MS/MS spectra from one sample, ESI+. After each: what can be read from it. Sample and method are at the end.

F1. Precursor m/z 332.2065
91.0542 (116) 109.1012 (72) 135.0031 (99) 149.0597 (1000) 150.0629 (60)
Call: Ion formula probably C16H30NO6+. The call may need more than this one scan. Eluted at 341 s.
Peaks: 91.0542 = C7H7+; 109.1012 = C8H13+; 149.0597 = C9H9O2+

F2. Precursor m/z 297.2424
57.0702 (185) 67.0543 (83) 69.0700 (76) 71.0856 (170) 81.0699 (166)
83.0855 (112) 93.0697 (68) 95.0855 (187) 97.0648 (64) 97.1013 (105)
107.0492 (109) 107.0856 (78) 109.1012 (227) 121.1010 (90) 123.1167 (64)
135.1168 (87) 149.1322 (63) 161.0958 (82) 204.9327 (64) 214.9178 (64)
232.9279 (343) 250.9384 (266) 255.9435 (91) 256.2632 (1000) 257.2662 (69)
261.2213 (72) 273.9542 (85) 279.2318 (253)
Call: Ion formula C18H33O3+; adduct and structure open. Eluted at 343 s.

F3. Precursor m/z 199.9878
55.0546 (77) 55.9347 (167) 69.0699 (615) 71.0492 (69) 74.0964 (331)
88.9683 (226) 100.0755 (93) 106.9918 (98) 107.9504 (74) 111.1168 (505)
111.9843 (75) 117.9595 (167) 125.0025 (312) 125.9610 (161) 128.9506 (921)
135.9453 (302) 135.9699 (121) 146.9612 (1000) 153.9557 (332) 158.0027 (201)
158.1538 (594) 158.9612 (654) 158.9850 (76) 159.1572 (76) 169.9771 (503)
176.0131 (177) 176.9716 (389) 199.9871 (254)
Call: Reads as inorganic or metal-containing ion. Eluted at 340 s.

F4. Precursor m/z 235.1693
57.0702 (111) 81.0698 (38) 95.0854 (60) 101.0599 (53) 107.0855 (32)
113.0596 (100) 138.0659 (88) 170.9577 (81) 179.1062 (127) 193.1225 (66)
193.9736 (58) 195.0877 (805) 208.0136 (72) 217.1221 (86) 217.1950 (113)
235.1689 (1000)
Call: Ion formula C15H23O2+; adduct and structure open. This scan alone may not settle the call. Eluted at 335 s.

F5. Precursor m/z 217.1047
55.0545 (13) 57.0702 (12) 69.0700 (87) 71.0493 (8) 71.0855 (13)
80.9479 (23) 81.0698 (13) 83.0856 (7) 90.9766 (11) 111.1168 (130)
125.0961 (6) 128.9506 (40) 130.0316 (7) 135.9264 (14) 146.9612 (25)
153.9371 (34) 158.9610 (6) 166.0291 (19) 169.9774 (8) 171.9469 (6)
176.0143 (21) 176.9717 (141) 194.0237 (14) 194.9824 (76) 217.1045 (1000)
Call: Ion formula probably C8H18NaO5+. The call may need more than this one scan. Eluted at 342 s.

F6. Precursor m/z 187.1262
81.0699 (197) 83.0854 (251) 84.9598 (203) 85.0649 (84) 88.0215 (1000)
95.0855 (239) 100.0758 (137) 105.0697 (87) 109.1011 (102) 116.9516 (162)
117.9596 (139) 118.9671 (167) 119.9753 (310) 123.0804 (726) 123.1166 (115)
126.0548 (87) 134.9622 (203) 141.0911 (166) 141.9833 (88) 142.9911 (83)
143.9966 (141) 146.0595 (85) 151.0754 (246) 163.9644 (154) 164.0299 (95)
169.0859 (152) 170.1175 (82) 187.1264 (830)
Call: Ion formula probably C9H19N2S+. The call may need more than this one scan. Eluted at 334 s.

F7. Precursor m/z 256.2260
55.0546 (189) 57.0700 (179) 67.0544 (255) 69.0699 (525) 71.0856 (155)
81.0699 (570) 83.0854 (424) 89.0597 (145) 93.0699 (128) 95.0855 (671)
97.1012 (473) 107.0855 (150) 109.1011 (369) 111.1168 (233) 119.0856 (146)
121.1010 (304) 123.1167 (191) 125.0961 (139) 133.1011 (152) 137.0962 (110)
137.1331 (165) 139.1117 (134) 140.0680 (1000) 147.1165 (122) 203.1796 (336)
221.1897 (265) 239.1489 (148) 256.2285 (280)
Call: Ion C15H30NO2+, likely [M+NH4]+ of C15H26O2; structure open. Eluted at 340 s.
Peaks: 55.0546 = C4H7+; 57.0700 = C4H9+; 67.0544 = C5H7+; 69.0699 = C5H9+; 71.0856 = C5H11+; 81.0699 = C6H9+; 83.0854 = C6H11+; 93.0699 = C7H9+; 95.0855 = C7H11+; 97.1012 = C7H13+; 107.0855 = C8H11+; 109.1011 = C8H13+; 111.1168 = C8H15+; 119.0856 = C9H11+; 121.1010 = C9H13+; 123.1167 = C9H15+; 125.0961 = C8H13O+; 133.1011 = C10H13+; 137.0962 = C9H13O+; 137.1331 = C10H17+; 139.1117 = C9H15O+; 203.1796 = C15H23+; 221.1897 = C15H25O+; 256.2285 = C15H30NO2+ (precursor)

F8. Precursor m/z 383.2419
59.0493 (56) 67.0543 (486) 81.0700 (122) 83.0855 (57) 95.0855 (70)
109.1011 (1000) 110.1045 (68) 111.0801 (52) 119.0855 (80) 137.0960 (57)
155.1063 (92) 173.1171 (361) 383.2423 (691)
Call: Fragments with one fitting formula: 173.1171 C9H17O3+, 155.1063 C9H15O2+, 137.0960 C9H13O+, 119.0855 C9H11+, 111.0801 C7H11O+, 109.1011 C8H13+, 95.0855 C7H11+, 83.0855 C6H11+, 81.0700 C6H9+, 67.0543 C5H7+, 59.0493 C3H7O+. Candidate ion formulas, none certain: C21H35O6+ (score 0.48, explains 89%). Eluted at 339 s.

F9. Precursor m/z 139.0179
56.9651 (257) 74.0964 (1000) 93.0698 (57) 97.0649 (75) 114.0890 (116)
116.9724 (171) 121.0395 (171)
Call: Not annotated. Eluted at 332 s.

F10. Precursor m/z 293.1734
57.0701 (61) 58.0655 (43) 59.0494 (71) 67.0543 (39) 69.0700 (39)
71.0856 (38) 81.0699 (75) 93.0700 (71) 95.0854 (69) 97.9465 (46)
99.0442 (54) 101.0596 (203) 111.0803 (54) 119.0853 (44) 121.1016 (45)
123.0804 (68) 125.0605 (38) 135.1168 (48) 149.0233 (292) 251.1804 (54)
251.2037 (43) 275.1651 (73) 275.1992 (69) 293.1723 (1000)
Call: Fragments with one fitting formula: 135.1168 C10H15+, 123.0804 C8H11O+, 121.1016 C9H13+, 119.0853 C9H11+, 111.0803 C7H11O+, 101.0596 C5H9O2+, 99.0442 C5H7O2+, 95.0854 C7H11+, 93.0700 C7H9+, 81.0699 C6H9+, 71.0856 C5H11+, 69.0700 C5H9+, 67.0543 C5H7+, 59.0494 C3H7O+, 58.0655 C3H8N+, 57.0701 C4H9+. Eluted at 336 s.

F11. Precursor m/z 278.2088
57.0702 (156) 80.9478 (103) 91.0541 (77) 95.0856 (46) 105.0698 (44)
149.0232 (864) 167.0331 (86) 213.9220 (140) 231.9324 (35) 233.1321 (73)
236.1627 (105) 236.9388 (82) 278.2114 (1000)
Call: Mass differences fit C3H6 to 236.1627. Fragments with one fitting formula: 95.0856 C7H11+, 57.0702 C4H9+. Eluted at 339 s.

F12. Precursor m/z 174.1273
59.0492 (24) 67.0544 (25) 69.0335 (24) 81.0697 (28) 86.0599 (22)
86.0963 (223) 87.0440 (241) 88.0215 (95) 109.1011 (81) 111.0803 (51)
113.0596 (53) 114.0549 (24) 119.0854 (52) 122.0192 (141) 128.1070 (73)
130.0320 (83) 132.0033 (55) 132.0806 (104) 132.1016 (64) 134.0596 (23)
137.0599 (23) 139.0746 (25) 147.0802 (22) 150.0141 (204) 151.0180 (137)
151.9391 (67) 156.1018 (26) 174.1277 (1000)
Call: Ion formula probably C12H16N+. This scan alone may not settle the call. Eluted at 339 s.

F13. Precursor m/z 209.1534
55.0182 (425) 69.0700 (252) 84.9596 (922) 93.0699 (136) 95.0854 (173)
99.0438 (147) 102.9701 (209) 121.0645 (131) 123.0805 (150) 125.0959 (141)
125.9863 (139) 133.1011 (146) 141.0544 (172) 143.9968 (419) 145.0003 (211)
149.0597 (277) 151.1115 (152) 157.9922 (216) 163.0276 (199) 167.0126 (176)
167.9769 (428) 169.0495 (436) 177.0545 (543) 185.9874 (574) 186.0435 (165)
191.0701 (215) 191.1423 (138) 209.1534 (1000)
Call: Ion C13H21O2+, likely [M+H]+ of C13H20O2; structure open. Much of the strong signal is not assigned to this ion. Eluted at 340 s.

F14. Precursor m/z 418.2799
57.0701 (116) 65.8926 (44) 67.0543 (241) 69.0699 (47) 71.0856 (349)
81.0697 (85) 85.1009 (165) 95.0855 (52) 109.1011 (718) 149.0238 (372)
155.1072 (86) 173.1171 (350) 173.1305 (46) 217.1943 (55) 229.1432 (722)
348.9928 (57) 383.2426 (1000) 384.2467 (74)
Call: Ion formula probably C21H40NO7+. Eluted at 341 s.
Peaks: 57.0701 = C4H9+; 67.0543 = C5H7+; 69.0699 = C5H9+; 71.0856 = C5H11+; 81.0697 = C6H9+; 85.1009 = C6H13+; 95.0855 = C7H11+; 109.1011 = C8H13+; 149.0238 = C8H5O3+; 155.1072 = C9H15O2+; 173.1171 = C9H17O3+; 217.1943 = C16H25+; 229.1432 = C12H21O4+; 383.2426 = C21H35O6+

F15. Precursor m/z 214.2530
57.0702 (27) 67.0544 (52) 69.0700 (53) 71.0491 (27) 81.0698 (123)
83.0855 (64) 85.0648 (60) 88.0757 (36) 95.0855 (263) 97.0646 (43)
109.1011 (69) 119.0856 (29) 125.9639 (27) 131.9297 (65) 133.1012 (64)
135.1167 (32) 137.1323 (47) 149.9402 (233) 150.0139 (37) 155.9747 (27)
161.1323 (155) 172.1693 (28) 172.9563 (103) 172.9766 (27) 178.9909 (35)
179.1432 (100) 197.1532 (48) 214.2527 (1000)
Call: Ion formula probably C14H32N+. Eluted at 331 s.

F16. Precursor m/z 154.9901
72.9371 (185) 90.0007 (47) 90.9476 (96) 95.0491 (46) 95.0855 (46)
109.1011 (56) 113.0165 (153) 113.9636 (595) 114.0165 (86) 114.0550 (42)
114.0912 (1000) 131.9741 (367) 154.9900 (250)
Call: Reads as iron adduct ion (FeC4H7N2O+). Eluted at 340 s.

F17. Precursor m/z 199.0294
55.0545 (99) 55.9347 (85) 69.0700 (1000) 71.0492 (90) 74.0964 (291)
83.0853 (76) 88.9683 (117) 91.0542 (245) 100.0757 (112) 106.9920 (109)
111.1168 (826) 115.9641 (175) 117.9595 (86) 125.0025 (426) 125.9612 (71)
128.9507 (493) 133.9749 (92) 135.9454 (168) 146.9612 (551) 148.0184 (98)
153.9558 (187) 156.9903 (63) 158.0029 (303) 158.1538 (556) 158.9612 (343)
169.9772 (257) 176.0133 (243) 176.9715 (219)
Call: Reads as iron adduct ion (FeC7H13NO2+). Eluted at 342 s.

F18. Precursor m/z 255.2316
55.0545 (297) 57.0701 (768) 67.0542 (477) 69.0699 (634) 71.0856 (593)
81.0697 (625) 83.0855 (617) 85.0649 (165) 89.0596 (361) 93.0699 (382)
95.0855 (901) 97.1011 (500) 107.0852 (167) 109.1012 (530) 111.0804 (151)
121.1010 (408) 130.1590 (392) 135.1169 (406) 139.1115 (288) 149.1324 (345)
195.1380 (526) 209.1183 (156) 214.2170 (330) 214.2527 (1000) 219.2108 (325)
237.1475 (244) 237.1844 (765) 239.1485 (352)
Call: Ion formula C16H31O2+; adduct and structure open. Eluted at 330 s.
Peaks: 55.0545 = C4H7+; 57.0701 = C4H9+; 67.0542 = C5H7+; 69.0699 = C5H9+; 71.0856 = C5H11+; 81.0697 = C6H9+; 83.0855 = C6H11+; 85.0649 = C5H9O+; 93.0699 = C7H9+; 95.0855 = C7H11+; 97.1011 = C7H13+; 107.0852 = C8H11+; 109.1012 = C8H13+; 111.0804 = C7H11O+; 121.1010 = C9H13+; 135.1169 = C10H15+; 139.1115 = C9H15O+; 219.2108 = C16H27+

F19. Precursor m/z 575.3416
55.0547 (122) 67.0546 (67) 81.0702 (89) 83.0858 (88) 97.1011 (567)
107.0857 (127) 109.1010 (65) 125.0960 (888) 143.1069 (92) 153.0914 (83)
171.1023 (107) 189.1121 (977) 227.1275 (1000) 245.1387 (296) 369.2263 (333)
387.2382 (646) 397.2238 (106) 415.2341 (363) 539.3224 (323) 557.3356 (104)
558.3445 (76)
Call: Ion formula probably C29H51O11+. Eluted at 342 s.
Peaks: 55.0547 = C4H7+; 67.0546 = C5H7+; 81.0702 = C6H9+; 83.0858 = C6H11+; 97.1011 = C7H13+; 107.0857 = C8H11+; 109.1010 = C8H13+; 125.0960 = C8H13O+; 143.1069 = C8H15O2+; 153.0914 = C9H13O2+; 171.1023 = C9H15O3+; 189.1121 = C9H17O4+; 227.1275 = C12H19O4+; 245.1387 = C12H21O5+; 369.2263 = C20H33O6+; 387.2382 = C20H35O7+; 539.3224 = C29H47O9+

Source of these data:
Instrument: Q Exactive
Study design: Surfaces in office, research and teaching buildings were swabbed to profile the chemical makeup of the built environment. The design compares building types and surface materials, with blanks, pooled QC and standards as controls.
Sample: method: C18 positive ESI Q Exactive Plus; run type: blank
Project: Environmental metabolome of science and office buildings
